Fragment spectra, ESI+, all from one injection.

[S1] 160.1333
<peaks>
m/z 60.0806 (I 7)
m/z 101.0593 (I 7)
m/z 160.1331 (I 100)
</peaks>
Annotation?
Ion formula C8H18NO2+; adduct and structure open.
Peak formulas, by exact mass: 160.1331: C8H18NO2+ (precursor) | 101.0593: C5H9O2+ (C3H9N lost) | 60.0806: C3H10N+

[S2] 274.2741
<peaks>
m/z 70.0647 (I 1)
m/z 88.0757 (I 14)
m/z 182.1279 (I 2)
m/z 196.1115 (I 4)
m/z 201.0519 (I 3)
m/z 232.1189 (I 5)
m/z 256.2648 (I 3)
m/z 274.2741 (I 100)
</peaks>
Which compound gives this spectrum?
[M+H]+ of C16H35NO2; a weak lead is Lauryldiethanolamine, CCCCCCCCCCCCN(CCO)CCO or something close to it.

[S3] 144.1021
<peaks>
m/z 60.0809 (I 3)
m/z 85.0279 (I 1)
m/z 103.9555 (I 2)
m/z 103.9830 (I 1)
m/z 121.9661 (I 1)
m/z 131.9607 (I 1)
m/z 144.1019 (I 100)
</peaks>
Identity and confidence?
Ion formula C7H14NO2+; adduct and structure open.

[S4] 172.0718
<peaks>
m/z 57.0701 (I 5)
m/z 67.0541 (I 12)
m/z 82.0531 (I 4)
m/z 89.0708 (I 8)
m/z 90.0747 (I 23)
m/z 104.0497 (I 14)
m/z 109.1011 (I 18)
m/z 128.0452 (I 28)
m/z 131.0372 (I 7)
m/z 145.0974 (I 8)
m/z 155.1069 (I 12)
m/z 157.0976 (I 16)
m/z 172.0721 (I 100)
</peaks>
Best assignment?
[M+H]+ of C6H9N3O3; a weak lead is Metronidazole, Cc1ncc([N+](=O)[O-])n1CCO or something close to it.

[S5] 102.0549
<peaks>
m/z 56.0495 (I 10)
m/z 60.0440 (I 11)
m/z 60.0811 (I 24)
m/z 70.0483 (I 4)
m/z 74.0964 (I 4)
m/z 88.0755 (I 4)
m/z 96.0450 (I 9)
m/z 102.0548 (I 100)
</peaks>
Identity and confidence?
Ion formula probably C4H8NO2+. This spectrum alone may not be enough to confirm it.

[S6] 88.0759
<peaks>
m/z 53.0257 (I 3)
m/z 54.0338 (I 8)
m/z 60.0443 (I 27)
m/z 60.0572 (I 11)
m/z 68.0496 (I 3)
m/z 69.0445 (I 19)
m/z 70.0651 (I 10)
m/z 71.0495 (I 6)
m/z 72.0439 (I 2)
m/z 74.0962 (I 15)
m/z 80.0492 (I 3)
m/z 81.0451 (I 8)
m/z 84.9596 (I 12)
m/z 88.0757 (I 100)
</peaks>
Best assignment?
Likely formula C4H9NO ([M+H]+, ion C4H10NO+).
Peak formulas, by exact mass: 88.0757: C4H10NO+ (precursor) | 72.0439: C3H6NO+ (CH4 lost) | 71.0495: C4H7O+ (NH3 lost) | 70.0651: C4H8N+ (H2O lost) | 60.0443: C2H6NO+ (C2H4 lost) | 54.0338: C3H4N+ (CH6O lost)
Chance of each structure for C4H9NO [M+H]+: N-ethylacetamide, CCNC(C)=O 28% | 3-methylazetidin-2-ol, CC1CNC1O 14% | Butyramide, CCCC(N)=O 10% | something else 48%

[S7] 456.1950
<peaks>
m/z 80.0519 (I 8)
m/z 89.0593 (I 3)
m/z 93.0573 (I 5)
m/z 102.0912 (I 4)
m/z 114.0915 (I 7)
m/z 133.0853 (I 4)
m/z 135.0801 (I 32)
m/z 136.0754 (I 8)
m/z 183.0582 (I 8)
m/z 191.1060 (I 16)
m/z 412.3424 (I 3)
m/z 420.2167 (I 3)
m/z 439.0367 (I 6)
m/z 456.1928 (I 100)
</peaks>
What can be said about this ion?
Losses from the precursor: HCl to 420.2167. Fragments with one fitting formula: 136.0754 C8H10NO+, 114.0915 C6H12NO+, 102.0912 C5H12NO+, 89.0593 C4H9O2+. Often a marker: 136.0754 (tyrosine immonium); isomers are possible. Candidate ion formulas, none certain: C24H30N3O4S+ (score 0.24, explains 72%).

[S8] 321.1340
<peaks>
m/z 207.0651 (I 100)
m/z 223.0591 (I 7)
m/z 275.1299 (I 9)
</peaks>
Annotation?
Ion formula probably C17H21O6+.
Peak formulas, by exact mass: 223.0591: C11H11O5+ (C6H10O lost) | 207.0651: C11H11O4+
Chance of each structure for C17H20O6 [M+H]+: mycophenolic acid, COc1c(C)c2c(c(O)c1CC=C(C)CCC(=O)O)C(=O)OC2 15% | COc1c(C)c2c(c(O)c1CCC1(C)CCC(=O)O1)C(=O)OC2 5% | COc1c(C)c2c(c(O)c1CCC=CCCC(=O)O)C(=O)OC2 3% | something else 77%

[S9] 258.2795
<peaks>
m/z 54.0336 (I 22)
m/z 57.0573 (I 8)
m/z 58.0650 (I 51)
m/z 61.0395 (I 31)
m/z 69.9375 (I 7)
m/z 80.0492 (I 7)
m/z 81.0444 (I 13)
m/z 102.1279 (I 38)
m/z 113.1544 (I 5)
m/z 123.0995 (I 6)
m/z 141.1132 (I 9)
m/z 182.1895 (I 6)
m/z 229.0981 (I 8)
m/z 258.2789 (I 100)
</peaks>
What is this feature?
Ion formula C16H36NO+; adduct and structure open.

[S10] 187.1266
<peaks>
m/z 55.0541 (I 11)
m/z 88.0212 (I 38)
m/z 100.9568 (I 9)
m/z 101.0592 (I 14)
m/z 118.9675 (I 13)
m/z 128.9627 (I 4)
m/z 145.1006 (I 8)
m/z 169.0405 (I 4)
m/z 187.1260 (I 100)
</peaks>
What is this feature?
Fragments with one fitting formula: 55.0541 C4H7+.

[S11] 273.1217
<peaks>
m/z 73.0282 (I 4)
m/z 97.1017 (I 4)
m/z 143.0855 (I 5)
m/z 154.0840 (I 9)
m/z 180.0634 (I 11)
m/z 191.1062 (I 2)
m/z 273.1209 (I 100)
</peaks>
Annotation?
Likely formula C13H18N2O3 ([M+Na]+, ion C13H18N2NaO3+).
Peak formulas, by exact mass: 273.1209: C13H18N2NaO3+ (precursor) | 191.1062: C12H15O2+ (CH3N2NaO lost) | 180.0634: C7H11NNaO3+ (C6H7N lost) | 154.0840: C6H13NNaO2+ | 143.0855: C11H11+ | 97.1017: C7H13+ | 73.0282: C3H5O2+
Chance of each structure for C13H18N2O3 [M+Na]+: 1-Phenylurea-3-hexanoic acid, O=C(O)CCCCCNC(=O)Nc1ccccc1 12% | something else 88%

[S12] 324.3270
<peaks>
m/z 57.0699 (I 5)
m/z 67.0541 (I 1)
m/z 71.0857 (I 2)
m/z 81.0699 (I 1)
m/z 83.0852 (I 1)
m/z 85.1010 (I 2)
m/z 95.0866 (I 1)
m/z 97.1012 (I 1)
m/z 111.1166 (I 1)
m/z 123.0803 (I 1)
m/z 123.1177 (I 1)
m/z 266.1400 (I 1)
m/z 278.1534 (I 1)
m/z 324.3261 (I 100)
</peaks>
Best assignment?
Ion formula probably C21H42NO+.
Peak formulas, by exact mass: 324.3261: C21H42NO+ (precursor) | 123.1177: C9H15+ | 123.0803: C8H11O+ | 111.1166: C8H15+ | 97.1012: C7H13+ | 85.1010: C6H13+ | 83.0852: C6H11+ | 81.0699: C6H9+ | 71.0857: C5H11+ | 67.0541: C5H7+ | 57.0699: C4H9+

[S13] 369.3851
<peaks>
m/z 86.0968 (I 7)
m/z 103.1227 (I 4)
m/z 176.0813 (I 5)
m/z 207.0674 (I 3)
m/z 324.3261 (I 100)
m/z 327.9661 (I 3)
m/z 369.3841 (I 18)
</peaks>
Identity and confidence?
Likely Stearamidopropyl dimethylamine, CCCCCCCCCCCCCCCCCC(=O)NCCCN(C)C or a close isomer (C23H48N2O, [M+H]+). Likely class: Fatty Acyls.
Peak formulas, by exact mass: 369.3841: C23H49N2O+ (precursor) | 324.3261: C21H42NO+ (C2H7N lost) | 103.1227: C5H15N2+ | 86.0968: C5H12N+
Chance of each structure for C23H48N2O [M+H]+: Stearamidopropyl dimethylamine, CCCCCCCCCCCCCCCCCC(=O)NCCCN(C)C 82% | something else 18%

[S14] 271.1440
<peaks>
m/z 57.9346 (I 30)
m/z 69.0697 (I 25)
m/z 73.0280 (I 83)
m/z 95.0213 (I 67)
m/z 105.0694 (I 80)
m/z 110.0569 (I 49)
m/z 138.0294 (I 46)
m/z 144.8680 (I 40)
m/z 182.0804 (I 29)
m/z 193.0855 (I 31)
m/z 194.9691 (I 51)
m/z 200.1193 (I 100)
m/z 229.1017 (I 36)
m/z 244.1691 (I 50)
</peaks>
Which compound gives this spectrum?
Fragments with one fitting formula: 105.0694 C8H9+, 73.0280 C3H5O2+, 69.0697 C5H9+. Candidate ion formulas, none certain: C16H19N2O2+ (score 0.44, explains 32%).

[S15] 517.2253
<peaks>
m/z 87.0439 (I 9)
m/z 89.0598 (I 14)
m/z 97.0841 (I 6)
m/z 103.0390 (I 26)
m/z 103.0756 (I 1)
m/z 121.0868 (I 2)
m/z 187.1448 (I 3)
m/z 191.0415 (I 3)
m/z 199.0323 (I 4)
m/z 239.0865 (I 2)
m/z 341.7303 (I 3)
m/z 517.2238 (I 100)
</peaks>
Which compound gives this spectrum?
Fragments with one fitting formula: 103.0756 C5H11O2+, 103.0390 C4H7O3+, 89.0598 C4H9O2+, 87.0439 C4H7O2+. Often a marker: 89.0598 (polyethylene glycol unit); isomers are possible. Candidate ion formulas, none certain: C19H37N2O14+ (score 0.43, explains 79%).
